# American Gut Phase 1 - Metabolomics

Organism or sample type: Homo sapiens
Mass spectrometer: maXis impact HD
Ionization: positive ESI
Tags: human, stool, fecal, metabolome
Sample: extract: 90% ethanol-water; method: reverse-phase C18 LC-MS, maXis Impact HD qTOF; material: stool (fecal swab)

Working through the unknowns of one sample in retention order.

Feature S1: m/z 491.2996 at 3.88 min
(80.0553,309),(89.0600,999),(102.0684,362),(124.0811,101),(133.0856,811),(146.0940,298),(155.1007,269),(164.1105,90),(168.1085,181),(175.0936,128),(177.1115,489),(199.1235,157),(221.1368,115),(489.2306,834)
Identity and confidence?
Tentative composition C28H43O7+. Another ion of the same compound would help confirm this. Estimated probability 0.52.

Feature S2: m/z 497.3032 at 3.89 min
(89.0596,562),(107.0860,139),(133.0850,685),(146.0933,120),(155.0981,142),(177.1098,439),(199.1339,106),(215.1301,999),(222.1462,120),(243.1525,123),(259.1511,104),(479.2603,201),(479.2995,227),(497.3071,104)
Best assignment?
Small ions: 107.0860 C8H11+, 89.0596 C4H9O2+. Commonly read as 89.0596 (polyethylene glycol unit), though other structures fit. Formula: undetermined. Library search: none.

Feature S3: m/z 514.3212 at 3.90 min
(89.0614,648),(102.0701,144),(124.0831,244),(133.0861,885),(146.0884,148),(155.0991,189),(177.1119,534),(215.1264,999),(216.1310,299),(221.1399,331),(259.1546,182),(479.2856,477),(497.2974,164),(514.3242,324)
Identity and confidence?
Likely formula C23H44O11 ([M+NH4]+, ion C23H48NO11+).

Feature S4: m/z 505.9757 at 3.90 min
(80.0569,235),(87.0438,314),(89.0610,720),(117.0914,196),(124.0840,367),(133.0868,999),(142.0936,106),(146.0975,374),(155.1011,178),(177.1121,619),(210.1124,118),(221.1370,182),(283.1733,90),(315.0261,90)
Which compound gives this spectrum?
Small ions: 146.0975 C10H12N+, 133.0868 C6H13O3+, 117.0914 C6H13O2+, 87.0438 C4H7O2+. Commonly read as 133.0868 (polyethylene glycol unit), though other structures fit. Formula: undetermined. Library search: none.

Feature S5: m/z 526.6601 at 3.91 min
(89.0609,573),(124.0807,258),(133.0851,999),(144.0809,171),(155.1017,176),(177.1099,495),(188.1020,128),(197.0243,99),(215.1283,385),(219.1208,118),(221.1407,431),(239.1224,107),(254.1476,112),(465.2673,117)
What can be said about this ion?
Small ions: 144.0809 C10H10N+. Formula: undetermined. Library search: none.

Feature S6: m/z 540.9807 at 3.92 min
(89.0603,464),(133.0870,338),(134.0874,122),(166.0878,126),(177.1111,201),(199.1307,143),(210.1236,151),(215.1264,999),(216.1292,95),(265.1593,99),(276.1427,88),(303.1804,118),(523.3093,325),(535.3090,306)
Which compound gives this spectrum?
Small ions: 133.0870 C6H13O3+, 89.0603 C4H9O2+. Commonly read as 133.0870 (polyethylene glycol unit), 89.0603 (polyethylene glycol unit), though other structures fit. Formula: undetermined. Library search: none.

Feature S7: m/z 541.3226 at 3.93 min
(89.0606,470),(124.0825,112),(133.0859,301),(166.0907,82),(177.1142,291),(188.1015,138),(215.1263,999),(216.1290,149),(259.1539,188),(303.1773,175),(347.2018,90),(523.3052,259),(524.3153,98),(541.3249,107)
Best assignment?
The ion is C25H49O12+. A better scan would help confirm this.

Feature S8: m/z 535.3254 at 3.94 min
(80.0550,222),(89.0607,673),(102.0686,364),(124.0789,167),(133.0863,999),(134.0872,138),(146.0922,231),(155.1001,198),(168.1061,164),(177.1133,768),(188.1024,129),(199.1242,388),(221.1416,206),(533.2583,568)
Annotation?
Likely formula C30H46O8 ([M+H]+, ion C30H47O8+). Estimated probability 0.72.

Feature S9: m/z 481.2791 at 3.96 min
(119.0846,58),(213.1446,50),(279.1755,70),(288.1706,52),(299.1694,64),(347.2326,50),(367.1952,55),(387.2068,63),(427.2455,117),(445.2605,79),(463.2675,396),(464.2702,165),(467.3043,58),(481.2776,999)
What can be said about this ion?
Neutral losses: H2O to 463.2675, 2 H2O to 445.2605. Formula: undetermined. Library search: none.

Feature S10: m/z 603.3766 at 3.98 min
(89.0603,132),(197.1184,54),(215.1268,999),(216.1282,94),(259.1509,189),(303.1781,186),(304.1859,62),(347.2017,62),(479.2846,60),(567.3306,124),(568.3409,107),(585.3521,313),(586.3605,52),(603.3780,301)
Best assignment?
Neutral losses: H2O + NH3 to 568.3409. Small ions: 89.0603 C4H9O2+. Formula: undetermined. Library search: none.

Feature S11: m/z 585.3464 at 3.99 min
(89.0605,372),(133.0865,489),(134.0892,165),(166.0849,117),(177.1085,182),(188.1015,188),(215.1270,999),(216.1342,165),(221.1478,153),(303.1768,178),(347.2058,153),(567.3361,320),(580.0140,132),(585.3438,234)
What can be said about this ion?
Likely formula C27H52O13 ([M+H]+, ion C27H53O13+). A better scan would help confirm this. Estimated probability 0.70.
Annotated peaks: 585.3438 C27H53O13+ precursor | 567.3361 C27H51O12+ (H2O lost) | 347.2058 C17H31O7+ | 215.1270 C11H19O4+ | 133.0865 C6H13O3+ | 89.0605 C4H9O2+
Chance of each structure for C27H52O13 [M+H]+: C#CCOCCOCCOCCOCCOCCOCCOCCOCCOCCOCCOCCOCCO, p=0.30 | not listed, p=0.70

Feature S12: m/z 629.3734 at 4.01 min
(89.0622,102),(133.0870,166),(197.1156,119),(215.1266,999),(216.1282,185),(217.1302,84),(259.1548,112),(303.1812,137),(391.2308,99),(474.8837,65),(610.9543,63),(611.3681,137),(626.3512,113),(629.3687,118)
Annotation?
Tentative composition C29H57O14+. A better scan would help confirm this.

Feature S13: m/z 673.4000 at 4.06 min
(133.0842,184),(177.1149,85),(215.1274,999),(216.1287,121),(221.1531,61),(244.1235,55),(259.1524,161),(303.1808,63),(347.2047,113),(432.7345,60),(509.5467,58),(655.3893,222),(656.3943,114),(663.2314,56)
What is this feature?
Tentative composition C31H61O15+. A better scan would help confirm this. Estimated probability 0.75.
Annotated peaks: 655.3893 C31H59O14+ (H2O lost) | 347.2047 C17H31O7+ | 303.1808 C15H27O6+ | 221.1531 C14H21O2+ | 215.1274 C11H19O4+

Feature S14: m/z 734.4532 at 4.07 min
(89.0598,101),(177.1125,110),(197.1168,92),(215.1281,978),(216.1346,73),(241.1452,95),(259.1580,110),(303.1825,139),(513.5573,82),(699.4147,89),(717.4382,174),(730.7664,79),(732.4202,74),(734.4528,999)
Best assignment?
Likely formula C33H64O16 ([M+NH4]+, ion C33H68NO16+). A better scan would help confirm this. Estimated probability 0.86.
Annotated peaks: 734.4528 C33H68NO16+ precursor | 699.4147 C33H63O15+ (H2O + NH3 lost) | 303.1825 C15H27O6+ | 259.1580 C16H21NO2+• | 241.1452 C13H21O4+ | 215.1281 C11H19O4+ | 197.1168 C11H17O3+ | 177.1125 C8H17O4+ | 89.0598 C4H9O2+
Chance of each structure for C33H64O16 [M+NH4]+: O=C(O)CCCCCCCC(=O)OCCOCCOCCOCCOCCOCCOCCOCCOCCOCCOCCOCCO (in silico), p=0.16 | not listed, p=0.84

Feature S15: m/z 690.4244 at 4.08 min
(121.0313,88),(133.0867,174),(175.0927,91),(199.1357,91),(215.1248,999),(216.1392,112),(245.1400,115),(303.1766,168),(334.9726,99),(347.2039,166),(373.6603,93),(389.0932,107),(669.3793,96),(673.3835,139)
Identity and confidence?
The ion is C31H64NO15+. A better scan would help confirm this.

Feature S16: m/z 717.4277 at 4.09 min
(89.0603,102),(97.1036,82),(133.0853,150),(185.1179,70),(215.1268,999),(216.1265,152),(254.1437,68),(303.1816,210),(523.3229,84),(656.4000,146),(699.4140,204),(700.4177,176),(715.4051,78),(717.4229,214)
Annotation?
Likely formula C33H64O16 ([M+H]+, ion C33H65O16+). A better scan would help confirm this. Estimated probability 0.84.
Annotated peaks: 717.4229 C33H65O16+ precursor | 699.4140 C33H63O15+ (H2O lost) | 303.1816 C15H27O6+ | 215.1268 C11H19O4+ | 185.1179 C10H17O3+ | 133.0853 C6H13O3+ | 89.0603 C4H9O2+
Chance of each structure for C33H64O16 [M+H]+: O=C(O)CCCCCCCC(=O)OCCOCCOCCOCCOCCOCCOCCOCCOCCOCCOCCOCCO (in silico), p=0.17 | not listed, p=0.83

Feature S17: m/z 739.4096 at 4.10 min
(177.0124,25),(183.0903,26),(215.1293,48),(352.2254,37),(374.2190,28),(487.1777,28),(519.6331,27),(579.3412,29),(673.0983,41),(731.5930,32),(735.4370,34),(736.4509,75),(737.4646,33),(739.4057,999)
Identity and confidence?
Tentative composition C33H64NaO16+. Another ion of the same compound would help confirm this.

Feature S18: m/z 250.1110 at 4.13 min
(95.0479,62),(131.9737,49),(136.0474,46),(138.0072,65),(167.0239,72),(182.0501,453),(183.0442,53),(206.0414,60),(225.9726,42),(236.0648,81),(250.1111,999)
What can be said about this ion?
Tentative composition C11H16N5S+. A better scan would help confirm this. Estimated probability 0.53.
Annotated peaks: 250.1111 C11H16N5S+ precursor | 182.0501 C6H8N5S+ (C5H8 lost) | 95.0479 C4H5N3+•
Chance of each structure for C11H15N5S [M+H]+: N-(3-methylbut-2-enyl)-2-methylsulfanyl-7H-purin-6-amine, CSc1nc(NCC=C(C)C)c2[nH]cnc2n1, p=0.27 | not listed, p=0.73

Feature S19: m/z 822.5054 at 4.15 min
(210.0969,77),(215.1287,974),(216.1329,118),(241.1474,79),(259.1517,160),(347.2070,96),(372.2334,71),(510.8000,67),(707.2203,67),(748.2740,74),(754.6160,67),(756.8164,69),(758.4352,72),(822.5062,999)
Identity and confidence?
Likely formula C37H72O18 ([M+NH4]+, ion C37H76NO18+). A better scan would help confirm this. Estimated probability 0.88.
Annotated peaks: 822.5062 C37H76NO18+ precursor | 372.2334 C26H30NO+ | 347.2070 C17H31O7+ | 215.1287 C11H19O4+ | 210.0969 C7H16NO6+
Chance of each structure for C37H72O18 [M+NH4]+: O=C(O)CCCCCCCC(=O)OCCOCCOCCOCCOCCOCCOCCOCCOCCOCCOCCOCCOCCOCCO (in silico), p=0.14 | not listed, p=0.86

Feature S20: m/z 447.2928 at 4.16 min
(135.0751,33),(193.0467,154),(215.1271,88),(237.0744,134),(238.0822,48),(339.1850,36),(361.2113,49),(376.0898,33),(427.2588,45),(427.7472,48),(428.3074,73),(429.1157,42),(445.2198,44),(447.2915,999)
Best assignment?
Tentative composition C21H44NaO8+. Another ion of the same compound would help confirm this.

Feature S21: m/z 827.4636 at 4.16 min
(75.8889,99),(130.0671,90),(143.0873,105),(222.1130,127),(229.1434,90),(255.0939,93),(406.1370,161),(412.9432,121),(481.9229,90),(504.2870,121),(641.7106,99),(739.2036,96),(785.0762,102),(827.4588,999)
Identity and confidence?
Tentative composition C37H72NaO18+. Another ion of the same compound would help confirm this.

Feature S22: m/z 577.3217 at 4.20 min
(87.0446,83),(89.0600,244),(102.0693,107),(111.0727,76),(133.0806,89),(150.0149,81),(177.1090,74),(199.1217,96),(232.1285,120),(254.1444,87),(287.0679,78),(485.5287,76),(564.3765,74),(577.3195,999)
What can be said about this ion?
Tentative composition C28H49O12+. A better scan would help confirm this.

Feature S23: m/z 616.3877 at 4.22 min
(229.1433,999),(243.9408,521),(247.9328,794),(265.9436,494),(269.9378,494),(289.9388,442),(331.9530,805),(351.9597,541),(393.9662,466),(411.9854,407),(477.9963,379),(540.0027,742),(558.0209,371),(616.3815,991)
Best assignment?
Formula: undetermined. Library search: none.

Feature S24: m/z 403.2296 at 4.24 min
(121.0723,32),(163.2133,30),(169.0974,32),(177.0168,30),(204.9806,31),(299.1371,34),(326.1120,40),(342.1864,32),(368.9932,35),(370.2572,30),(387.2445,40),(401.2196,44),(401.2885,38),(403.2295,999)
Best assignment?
Tentative composition C24H35O3S+. A better scan would help confirm this.

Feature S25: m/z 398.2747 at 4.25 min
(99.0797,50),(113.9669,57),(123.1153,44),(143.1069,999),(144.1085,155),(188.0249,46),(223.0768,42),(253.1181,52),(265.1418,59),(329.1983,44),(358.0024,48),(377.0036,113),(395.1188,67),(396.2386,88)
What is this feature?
Tentative composition C18H40NO8+. A better scan would help confirm this. Estimated probability 0.81.
Annotated peaks: 143.1069 C8H15O2+ | 99.0797 C6H11O+
Chance of each structure for C18H36O8 [M+NH4]+: CC(=O)CCCCOCCOCCOCCOCCOCCOCCO, p=0.07 | CCCCCC(=O)OCCOCCOCCOCCOCCOCCO, p=0.03 | not listed, p=0.90

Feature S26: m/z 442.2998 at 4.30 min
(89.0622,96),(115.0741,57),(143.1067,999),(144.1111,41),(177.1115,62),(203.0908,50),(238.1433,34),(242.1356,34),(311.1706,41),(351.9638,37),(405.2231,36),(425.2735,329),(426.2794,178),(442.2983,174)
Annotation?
Neutral losses: NH3 to 425.2735. Ranked ion formulas (unconfirmed): C20H44NO9+ 0.69. Top candidate: [M+NH4]+ of C20H40O9. Under C20H44NO9+: assigned ions: 425.2735 C20H41O9+, 311.1706 C13H27O8+, 203.0908 C9H15O5+, 177.1115 C8H17O4+, 143.1067 C8H15O2+. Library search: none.

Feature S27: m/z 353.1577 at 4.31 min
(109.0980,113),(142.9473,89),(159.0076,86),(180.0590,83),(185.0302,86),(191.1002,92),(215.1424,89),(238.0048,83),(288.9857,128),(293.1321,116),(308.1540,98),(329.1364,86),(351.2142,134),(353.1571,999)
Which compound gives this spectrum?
Tentative composition C16H26NaO7+. A better scan would help confirm this.

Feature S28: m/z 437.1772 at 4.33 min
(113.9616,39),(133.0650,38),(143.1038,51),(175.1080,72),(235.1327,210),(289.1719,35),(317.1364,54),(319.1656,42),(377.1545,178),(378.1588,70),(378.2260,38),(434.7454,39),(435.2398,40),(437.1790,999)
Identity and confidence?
Tentative composition C20H30NaO9+. A better scan would help confirm this.

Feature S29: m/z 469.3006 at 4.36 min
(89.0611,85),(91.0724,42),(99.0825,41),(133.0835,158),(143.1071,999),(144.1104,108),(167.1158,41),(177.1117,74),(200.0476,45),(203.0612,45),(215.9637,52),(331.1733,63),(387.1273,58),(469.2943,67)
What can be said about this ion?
The ion is C22H45O10+. A better scan would help confirm this. Estimated probability 0.91.
Annotated peaks: 177.1117 C8H17O4+ | 143.1071 C8H15O2+
